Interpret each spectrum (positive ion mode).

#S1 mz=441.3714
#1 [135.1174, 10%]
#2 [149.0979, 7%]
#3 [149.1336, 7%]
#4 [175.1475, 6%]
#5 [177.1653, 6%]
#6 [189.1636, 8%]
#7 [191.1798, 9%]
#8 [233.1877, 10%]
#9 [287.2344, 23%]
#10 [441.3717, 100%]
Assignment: Likely 11-oxo-alpha-amyrin, CC1CCC2(C)CCC3(C)C(=CC(=O)C4C5(C)CCC(O)C(C)(C)C5CCC43C)C2C1C (C30H48O2, [M+H]+). Retention time: 489 s.

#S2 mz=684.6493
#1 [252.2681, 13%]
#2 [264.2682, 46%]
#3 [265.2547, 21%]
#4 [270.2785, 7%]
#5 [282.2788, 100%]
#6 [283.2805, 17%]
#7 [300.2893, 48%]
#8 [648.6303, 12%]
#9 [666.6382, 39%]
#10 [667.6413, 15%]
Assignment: A weak lead: Cer 42:0;O4, C42H85NO5, [M+H]+. (p = 0.53). Retention time: 552 s.
Peak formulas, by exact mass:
  264.2682 C18H34N+
  265.2547 C18H33O+
  282.2788 C18H36NO+
  300.2893 C18H38NO2+
  648.6303 C42H82NO3+ loss of 2 H2O

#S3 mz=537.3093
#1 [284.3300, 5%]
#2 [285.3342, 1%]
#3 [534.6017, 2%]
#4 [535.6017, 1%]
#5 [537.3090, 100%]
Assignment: Ion formula probably C31H47NaO4P+. This ion alone may not settle the call. Retention time: 494 s.

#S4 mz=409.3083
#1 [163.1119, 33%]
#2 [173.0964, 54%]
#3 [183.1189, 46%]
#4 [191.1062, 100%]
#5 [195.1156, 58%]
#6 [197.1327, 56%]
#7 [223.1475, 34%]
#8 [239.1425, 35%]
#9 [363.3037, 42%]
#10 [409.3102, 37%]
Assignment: Ion formula probably C28H41O2+. A better scan would help confirm this. Retention time: 477 s.

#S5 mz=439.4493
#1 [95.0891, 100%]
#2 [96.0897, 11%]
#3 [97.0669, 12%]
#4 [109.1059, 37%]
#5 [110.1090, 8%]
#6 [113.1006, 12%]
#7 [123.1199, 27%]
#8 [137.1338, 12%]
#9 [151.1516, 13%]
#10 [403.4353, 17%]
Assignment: Ion formula probably C29H59O2+. Some main peaks are unassigned, so the spectrum may be mixed. Retention time: 540 s.

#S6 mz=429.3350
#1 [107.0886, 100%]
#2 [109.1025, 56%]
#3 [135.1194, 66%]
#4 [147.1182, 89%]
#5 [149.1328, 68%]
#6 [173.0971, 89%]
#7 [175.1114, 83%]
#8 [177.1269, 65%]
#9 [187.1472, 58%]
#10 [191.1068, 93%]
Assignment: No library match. No formula scored well. Low-mass fragments fit 149.1328 C11H17+, 147.1182 C11H15+, 109.1025 C8H13+. Retention time: 488 s.

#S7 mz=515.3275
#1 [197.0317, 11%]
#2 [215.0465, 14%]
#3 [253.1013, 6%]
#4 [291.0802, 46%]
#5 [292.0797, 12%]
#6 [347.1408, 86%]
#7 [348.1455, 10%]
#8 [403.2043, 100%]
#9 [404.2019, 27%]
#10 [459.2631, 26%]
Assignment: Likely formula C31H47O4P ([M+H]+, ion C31H48O4P+). (p = 0.88). Retention time: 495 s.
Possible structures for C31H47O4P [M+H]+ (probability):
  0.06 CC(=O)CP(=O)(Oc1ccc(C(C)(C)C)cc1C(C)(C)C)Oc1ccc(C(C)(C)C)cc1C(C)(C)C (in silico)
  0.06 CC(C)(C)c1cc2c(c(C(C)(C)C)c1)OP(=O)(O)Oc1c(cc(C(C)(C)C)cc1C(C)(C)C)CCC2
  0.88 none of these
Peak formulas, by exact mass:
  215.0465 C9H12O4P+
  291.0802 C15H16O4P+
  347.1408 C19H24O4P+
  403.2043 C23H32O4P+

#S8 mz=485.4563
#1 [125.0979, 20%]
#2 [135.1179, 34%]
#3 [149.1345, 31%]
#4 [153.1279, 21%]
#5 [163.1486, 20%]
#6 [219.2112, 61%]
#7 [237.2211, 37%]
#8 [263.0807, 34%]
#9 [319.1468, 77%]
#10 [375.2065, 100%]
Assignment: Likely formula C30H60O4 ([M+H]+, ion C30H61O4+). Some main peaks are unassigned, so the spectrum may be mixed. Retention time: 517 s.

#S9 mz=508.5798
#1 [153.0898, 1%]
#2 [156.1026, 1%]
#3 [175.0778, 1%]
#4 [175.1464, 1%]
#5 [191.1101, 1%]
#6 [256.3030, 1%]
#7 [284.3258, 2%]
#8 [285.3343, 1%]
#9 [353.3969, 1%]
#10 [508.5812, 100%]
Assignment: Ion formula probably C35H74N+. Retention time: 517 s.

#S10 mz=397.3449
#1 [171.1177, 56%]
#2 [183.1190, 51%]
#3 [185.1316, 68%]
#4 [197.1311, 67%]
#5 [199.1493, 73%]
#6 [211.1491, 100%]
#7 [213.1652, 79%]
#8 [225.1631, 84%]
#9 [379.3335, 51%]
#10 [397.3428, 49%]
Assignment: The ion is C28H45O+. Retention time: 498 s.

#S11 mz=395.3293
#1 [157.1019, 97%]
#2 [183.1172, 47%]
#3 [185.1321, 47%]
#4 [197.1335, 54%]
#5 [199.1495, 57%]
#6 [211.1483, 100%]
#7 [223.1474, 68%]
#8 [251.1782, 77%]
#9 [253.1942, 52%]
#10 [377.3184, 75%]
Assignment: The ion is C28H43O+. Retention time: 488 s.

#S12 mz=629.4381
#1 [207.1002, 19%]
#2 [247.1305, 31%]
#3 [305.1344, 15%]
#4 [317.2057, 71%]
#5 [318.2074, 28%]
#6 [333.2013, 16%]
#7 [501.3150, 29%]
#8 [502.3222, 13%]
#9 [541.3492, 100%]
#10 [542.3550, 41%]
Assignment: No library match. No formula scored well. Retention time: 488 s.

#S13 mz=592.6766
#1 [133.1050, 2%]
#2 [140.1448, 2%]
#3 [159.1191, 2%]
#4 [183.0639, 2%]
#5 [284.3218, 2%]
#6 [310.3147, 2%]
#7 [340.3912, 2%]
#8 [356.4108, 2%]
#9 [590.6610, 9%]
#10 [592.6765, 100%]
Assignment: The ion is C41H86N+. A better scan would help confirm this. Retention time: 544 s.

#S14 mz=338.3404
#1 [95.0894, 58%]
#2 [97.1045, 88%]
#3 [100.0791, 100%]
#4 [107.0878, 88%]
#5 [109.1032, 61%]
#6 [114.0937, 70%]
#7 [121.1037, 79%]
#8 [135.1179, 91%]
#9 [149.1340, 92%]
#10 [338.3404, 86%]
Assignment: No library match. No formula scored well. Low-mass fragments fit 135.1179 C10H15+. Retention time: 504 s.

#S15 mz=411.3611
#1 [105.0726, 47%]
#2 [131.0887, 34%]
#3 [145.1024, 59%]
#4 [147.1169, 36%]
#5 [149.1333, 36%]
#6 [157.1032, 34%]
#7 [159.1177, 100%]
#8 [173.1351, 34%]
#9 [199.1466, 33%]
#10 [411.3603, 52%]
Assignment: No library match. No formula scored well. Low-mass fragments fit 159.1177 C12H15+, 149.1333 C11H17+, 147.1169 C11H15+, 145.1024 C11H13+. Retention time: 513 s.

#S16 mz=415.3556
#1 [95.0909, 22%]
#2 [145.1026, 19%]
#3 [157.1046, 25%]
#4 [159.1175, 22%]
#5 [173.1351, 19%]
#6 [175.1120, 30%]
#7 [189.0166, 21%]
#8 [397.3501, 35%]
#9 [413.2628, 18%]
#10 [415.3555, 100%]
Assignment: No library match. No formula scored well. Precursor loses H2O to 397.3501. Low-mass fragments fit 159.1175 C12H15+, 145.1026 C11H13+. Retention time: 503 s.

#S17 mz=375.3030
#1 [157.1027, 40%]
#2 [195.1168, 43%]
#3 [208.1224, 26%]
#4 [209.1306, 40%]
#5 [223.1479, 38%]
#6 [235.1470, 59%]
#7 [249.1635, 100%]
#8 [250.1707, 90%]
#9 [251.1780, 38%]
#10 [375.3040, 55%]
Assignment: Ion formula probably C28H39+. This ion alone may not settle the call. (p = 0.65). Retention time: 478 s.
Peak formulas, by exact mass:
  157.1027 C12H13+
  195.1168 C15H15+
  223.1479 C17H19+
  249.1635 C19H21+
  375.3040 precursor

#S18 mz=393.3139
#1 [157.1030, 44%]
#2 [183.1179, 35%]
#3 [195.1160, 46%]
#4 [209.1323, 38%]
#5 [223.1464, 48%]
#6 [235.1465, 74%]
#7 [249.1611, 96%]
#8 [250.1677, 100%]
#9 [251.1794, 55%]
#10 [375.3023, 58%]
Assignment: Ion formula probably C28H41O+. This ion alone may not settle the call. Retention time: 478 s.

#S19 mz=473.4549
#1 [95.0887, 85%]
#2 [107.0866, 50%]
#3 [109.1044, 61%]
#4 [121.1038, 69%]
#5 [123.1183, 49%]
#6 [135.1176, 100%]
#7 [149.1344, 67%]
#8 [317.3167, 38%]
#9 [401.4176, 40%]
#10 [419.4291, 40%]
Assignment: Likely formula C29H60O4 ([M+H]+, ion C29H61O4+). Some main peaks are unassigned, so the spectrum may be mixed. Retention time: 535 s.

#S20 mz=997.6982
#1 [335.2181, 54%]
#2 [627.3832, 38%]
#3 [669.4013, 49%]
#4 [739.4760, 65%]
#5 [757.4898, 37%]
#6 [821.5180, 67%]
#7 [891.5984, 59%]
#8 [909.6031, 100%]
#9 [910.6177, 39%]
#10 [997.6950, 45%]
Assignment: Ion formula probably C61H99NaO7P+. This ion alone may not settle the call. Retention time: 551 s.

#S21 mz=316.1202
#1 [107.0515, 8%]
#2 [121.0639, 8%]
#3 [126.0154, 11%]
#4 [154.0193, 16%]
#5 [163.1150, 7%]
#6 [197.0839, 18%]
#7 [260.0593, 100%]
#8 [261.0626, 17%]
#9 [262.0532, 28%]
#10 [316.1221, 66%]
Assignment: [M+H]+ of C17H18ClN3O; best candidate, uncertain: Bumetrizole, Cc1cc(-n2nc3ccc(Cl)cc3n2)c(O)c(C(C)(C)C)c1. Likely class: Azoles. A better scan would help confirm this. (p = 0.53). Retention time: 492 s.
Possible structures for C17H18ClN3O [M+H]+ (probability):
  0.53 Bumetrizole, Cc1cc(-n2nc3ccc(Cl)cc3n2)c(O)c(C(C)(C)C)c1
  0.47 none of these
Peak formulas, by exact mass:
  154.0193 C8H7ClO+•
  197.0839 C10H14ClN2+
  260.0593 C13H11ClN3O+ loss of C4H8
  316.1221 precursor

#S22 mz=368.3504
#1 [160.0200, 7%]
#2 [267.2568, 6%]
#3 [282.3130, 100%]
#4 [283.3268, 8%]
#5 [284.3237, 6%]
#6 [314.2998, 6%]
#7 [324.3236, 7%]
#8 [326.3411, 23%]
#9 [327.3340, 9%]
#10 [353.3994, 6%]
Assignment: Ion formula probably C23H46NO2+. Retention time: 547 s.

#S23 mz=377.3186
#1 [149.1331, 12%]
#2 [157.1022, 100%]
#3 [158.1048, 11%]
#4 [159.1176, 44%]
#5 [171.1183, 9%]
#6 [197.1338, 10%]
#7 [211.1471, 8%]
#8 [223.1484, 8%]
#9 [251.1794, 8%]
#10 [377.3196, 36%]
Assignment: Ion formula probably C28H41+. (p = 0.75). Retention time: 488 s.
Peak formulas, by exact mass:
  149.1331 C11H17+
  157.1022 C12H13+
  159.1176 C12H15+
  171.1183 C13H15+
  197.1338 C15H17+
  223.1484 C17H19+
  251.1794 C19H23+
  377.3196 precursor

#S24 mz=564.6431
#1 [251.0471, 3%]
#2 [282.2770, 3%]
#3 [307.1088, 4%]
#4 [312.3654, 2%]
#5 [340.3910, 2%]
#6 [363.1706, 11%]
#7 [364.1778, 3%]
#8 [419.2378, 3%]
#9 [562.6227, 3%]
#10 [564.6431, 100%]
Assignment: Ion formula probably C39H82N+. Retention time: 533 s.

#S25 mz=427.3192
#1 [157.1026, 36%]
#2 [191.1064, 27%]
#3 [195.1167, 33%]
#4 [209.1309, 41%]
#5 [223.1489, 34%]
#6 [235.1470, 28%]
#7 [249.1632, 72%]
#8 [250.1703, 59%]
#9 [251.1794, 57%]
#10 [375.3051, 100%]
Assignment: Ion formula probably C28H43O3+. Retention time: 477 s.

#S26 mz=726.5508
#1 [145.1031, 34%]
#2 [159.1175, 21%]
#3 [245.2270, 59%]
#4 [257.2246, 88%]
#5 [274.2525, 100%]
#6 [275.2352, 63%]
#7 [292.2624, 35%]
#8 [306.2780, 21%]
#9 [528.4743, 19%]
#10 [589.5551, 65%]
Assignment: Likely the lipid HexCer 35:3;O3 (C41H75NO9, [M+H]+). (p = 0.79). Retention time: 480 s.
Peak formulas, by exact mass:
  159.1175 C12H15+
  245.2270 C18H29+
  589.5551 C39H73O3+

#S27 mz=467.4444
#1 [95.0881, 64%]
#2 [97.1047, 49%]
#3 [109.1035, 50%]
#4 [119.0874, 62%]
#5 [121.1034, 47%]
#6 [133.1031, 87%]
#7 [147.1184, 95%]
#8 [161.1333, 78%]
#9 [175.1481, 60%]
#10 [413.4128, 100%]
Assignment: Likely formula C30H58O3 ([M+H]+, ion C30H59O3+). Some main peaks are unassigned, so the spectrum may be mixed. Retention time: 563 s.

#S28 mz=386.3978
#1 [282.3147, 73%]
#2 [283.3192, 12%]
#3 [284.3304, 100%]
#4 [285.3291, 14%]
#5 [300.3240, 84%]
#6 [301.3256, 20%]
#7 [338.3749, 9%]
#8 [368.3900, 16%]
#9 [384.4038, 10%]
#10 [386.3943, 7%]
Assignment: Ion formula probably C24H52NO2+. This ion alone may not settle the call. Retention time: 568 s.

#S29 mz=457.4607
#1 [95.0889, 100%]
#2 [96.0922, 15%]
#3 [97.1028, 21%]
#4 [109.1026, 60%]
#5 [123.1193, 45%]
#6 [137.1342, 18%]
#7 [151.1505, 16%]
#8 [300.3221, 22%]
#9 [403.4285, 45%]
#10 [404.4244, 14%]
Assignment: Ion formula probably C29H61O3+. This ion alone may not settle the call. Some main peaks are unassigned, so the spectrum may be mixed. Retention time: 537 s.

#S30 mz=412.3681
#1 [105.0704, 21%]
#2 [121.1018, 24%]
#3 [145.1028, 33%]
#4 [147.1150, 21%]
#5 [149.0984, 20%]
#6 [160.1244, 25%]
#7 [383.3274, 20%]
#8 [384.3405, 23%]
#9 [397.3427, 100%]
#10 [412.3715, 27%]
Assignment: Ion formula probably C27H46N3+. Retention time: 527 s.

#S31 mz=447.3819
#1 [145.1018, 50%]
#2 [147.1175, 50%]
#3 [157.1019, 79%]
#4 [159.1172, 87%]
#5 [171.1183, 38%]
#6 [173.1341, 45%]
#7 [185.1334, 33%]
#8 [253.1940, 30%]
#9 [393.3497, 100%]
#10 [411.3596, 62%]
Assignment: Likely formula C29H50O3 ([M+H]+, ion C29H51O3+). Likely class: Steroids and steroid derivatives. (p = 0.98). Retention time: 523 s.
Peak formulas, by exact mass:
  145.1018 C11H13+
  147.1175 C11H15+
  157.1019 C12H13+
  159.1172 C12H15+
  171.1183 C13H15+
  173.1341 C13H17+
  185.1334 C14H17+

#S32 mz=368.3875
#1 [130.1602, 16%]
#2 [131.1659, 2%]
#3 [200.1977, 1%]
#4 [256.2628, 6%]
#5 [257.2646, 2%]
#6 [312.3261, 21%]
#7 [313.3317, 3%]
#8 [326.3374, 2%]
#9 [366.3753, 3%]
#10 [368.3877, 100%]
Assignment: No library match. Tentative formulas, best first: C24H50NO+ (39% of fragment height). Top candidate: [M+H]+ of C24H49NO. Assuming C24H50NO+: peaks explained: 312.3261 C20H42NO+, 130.1602 C8H20N+. Precursor loses C4H8 to 312.3261. Retention time: 555 s.

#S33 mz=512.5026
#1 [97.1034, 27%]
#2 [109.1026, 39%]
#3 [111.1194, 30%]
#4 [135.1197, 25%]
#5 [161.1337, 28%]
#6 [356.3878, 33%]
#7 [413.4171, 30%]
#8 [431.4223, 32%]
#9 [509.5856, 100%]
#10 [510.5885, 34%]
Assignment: The ion is C32H66NO3+. A better scan would help confirm this. Some main peaks are unassigned, so the spectrum may be mixed. Retention time: 564 s.

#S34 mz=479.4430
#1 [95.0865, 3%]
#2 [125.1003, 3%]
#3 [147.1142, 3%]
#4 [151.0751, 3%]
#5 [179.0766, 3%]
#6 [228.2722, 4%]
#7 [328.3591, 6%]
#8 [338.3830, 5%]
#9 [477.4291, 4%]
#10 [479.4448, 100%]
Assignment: The ion is C29H60NaO3+. This ion alone may not settle the call. Retention time: 540 s.

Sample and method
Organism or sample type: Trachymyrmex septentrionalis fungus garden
Mass spectrometer: maXis
Study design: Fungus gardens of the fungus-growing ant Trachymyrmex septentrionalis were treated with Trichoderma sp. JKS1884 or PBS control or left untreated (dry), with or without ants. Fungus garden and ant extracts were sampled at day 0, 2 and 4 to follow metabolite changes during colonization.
Extract: dichloromethane:methanol 2:1
Material: fungus garden
Time: day 2
Treatment: PBS control
Project: Trachymyrmex septentrionalis fungus garden - time-course colonization with JKS1884
MassIVE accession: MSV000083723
